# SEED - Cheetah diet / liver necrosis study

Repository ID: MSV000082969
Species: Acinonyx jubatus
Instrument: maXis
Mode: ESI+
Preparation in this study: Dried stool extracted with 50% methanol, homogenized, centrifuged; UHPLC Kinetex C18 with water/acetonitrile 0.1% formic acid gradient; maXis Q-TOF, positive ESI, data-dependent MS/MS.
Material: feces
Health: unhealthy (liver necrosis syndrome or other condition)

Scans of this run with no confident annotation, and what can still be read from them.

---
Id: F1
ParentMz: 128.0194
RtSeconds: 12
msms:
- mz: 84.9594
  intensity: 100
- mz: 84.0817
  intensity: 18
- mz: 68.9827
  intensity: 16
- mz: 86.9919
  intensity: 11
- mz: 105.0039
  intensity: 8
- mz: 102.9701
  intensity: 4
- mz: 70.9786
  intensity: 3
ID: Reads as inorganic or metal-containing ion.

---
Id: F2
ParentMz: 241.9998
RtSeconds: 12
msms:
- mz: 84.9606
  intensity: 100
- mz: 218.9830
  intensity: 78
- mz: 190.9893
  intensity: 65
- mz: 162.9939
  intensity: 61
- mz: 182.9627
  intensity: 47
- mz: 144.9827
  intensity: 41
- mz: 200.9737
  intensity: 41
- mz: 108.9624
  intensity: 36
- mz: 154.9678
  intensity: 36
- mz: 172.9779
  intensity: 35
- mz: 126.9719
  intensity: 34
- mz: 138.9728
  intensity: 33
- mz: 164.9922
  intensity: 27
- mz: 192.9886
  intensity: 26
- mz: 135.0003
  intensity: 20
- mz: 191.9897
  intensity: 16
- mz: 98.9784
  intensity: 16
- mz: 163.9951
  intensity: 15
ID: Reads as inorganic or metal-containing ion.

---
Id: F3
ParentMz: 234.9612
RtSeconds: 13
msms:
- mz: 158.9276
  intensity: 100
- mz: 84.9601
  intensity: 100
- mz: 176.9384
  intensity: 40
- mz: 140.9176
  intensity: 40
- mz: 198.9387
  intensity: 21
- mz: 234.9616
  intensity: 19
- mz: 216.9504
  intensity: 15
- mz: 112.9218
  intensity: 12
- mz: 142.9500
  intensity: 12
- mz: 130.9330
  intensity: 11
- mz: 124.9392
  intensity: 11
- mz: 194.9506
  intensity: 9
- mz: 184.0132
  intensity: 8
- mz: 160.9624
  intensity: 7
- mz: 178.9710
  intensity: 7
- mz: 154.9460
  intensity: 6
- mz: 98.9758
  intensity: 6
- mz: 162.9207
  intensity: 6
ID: Reads as inorganic or metal-containing ion.

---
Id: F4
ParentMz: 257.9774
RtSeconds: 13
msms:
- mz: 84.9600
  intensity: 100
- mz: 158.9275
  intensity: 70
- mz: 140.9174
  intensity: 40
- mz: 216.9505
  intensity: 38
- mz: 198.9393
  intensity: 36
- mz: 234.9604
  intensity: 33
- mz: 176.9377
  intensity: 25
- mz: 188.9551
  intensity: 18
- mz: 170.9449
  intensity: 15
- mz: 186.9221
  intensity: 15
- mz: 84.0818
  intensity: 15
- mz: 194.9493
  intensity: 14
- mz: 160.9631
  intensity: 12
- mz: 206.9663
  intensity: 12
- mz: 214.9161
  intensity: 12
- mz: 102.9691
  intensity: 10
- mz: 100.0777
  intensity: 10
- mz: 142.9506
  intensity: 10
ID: Reads as inorganic or metal-containing ion.

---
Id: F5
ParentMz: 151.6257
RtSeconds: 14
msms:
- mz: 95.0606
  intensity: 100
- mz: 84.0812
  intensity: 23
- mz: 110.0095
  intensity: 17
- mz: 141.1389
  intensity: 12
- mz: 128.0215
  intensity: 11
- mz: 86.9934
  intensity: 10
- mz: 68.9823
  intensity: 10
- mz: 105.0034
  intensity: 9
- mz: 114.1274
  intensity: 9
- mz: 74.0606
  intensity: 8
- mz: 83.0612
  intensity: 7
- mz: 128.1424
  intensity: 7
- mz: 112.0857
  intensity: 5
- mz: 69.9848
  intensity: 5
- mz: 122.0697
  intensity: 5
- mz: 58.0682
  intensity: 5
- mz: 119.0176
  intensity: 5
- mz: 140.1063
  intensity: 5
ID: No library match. Formula: undetermined.

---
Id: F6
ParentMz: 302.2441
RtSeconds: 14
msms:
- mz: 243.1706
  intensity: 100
  ann: "C12H23N2O3+ (loss of C3H9N)"
- mz: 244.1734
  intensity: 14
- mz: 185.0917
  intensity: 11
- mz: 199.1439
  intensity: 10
  ann: "C10H19N2O2+"
- mz: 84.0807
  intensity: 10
  ann: "C5H10N+"
- mz: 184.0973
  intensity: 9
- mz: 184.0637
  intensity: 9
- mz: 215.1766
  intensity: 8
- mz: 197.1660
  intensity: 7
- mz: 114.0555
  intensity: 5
  ann: "C5H8NO2+"
- mz: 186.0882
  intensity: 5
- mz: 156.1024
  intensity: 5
  ann: "C8H14NO2+"
- mz: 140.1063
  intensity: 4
  ann: "C8H14NO+"
- mz: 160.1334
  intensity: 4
  ann: "C8H18NO2+"
- mz: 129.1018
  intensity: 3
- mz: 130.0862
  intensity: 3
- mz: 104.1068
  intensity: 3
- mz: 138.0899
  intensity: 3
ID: Tentative composition C15H32N3O3+.

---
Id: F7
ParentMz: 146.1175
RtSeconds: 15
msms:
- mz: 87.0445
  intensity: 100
  ann: "C4H7O2+ (loss of C3H9N)"
- mz: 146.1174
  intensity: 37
  ann: "C7H16NO2+ (precursor)"
- mz: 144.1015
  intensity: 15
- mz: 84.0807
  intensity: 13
  ann: "C5H10N+ (loss of C2H6O2)"
- mz: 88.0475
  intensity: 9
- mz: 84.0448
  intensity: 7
  ann: "C4H6NO+ (loss of C3H10O)"
- mz: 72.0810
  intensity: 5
  ann: "C4H10N+ (loss of C3H6O2)"
- mz: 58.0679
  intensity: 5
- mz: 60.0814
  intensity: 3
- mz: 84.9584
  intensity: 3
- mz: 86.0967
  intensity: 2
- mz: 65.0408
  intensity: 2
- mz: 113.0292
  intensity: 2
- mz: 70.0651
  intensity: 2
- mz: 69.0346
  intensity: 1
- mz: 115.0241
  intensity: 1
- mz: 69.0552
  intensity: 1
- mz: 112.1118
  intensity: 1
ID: Tentatively Acetylcholine, CC(=O)OCC[N+](C)(C)C (C7H16NO2, [M]+).
Possible structures for C7H16NO2 [M]+ (probability): 57% Acetylcholine, CC(=O)OCC[N+](C)(C)C; 9% Deoxycarnitine, C[N+](C)(C)CCCC(=O)O; 34% none of these

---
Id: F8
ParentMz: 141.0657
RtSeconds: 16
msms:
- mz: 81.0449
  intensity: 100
  ann: "C4H5N2+ (piece *Cc1c[nH]cn1)"
- mz: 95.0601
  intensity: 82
  ann: "C5H7N2+ (loss of CH2O2)"
- mz: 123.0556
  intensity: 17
  ann: "C6H7N2O+ (loss of H2O)"
- mz: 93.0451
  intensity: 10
  ann: "C5H5N2+ (loss of CH4O2)"
- mz: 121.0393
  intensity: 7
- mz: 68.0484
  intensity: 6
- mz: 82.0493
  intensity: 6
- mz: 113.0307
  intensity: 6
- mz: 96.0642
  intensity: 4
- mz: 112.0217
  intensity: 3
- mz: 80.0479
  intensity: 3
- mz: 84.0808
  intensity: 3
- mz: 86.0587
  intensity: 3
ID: Likely imidazole propionate, O=C(O)CCc1c[nH]cn1 (C6H8N2O2, [M+H]+). Class: Azoles.
Possible structures for C6H8N2O2 [M+H]+ (probability): 70% imidazole propionate, O=C(O)CCc1c[nH]cn1; 30% none of these
